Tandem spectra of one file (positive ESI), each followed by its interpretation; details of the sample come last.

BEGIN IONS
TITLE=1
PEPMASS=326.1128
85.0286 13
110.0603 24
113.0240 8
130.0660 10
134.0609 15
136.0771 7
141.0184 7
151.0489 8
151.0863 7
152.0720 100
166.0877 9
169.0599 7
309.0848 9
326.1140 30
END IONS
Ion formula probably C15H17N3NaO4+. This scan alone may not settle the call. Estimated probability 0.64. It comes off at 2.5 min.
Possible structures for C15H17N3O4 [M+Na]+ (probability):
  indol-3-ylacetylglutamine, NC(=O)CCC(NC(=O)Cc1c[nH]c2ccccc12)C(=O)O: 19%
  not listed: 81%

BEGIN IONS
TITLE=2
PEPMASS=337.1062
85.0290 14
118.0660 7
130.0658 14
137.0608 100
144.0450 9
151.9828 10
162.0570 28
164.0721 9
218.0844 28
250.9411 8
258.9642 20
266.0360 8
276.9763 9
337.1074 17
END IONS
[M+Na]+ of C18H18O5, probably Diethylene glycol dibenzoate, O=C(OCCOCCOC(=O)c1ccccc1)c1ccccc1. Another ion of the same compound would help confirm this. Estimated probability 0.76. It comes off at 2.6 min.

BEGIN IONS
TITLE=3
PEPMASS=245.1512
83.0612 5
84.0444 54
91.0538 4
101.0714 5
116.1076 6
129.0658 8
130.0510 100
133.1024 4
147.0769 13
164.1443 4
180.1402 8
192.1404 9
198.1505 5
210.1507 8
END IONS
[M+H]+ of C11H20N2O4, probably hexanoylglutamine, CCCCCC(=O)NC(CCC(N)=O)C(=O)O. Likely class: Carboxylic acids and derivatives. Estimated probability 0.74. It comes off at 2.6 min.
Possible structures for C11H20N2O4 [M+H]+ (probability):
  hexanoylglutamine, CCCCCC(=O)NC(CCC(N)=O)C(=O)O: 74%
  not listed: 26%

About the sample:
Organism: Homo sapiens
Instrument: impact
Method: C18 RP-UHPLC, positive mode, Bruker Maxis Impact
Material: Urine
Clinical group: type 1 diabetes
Project: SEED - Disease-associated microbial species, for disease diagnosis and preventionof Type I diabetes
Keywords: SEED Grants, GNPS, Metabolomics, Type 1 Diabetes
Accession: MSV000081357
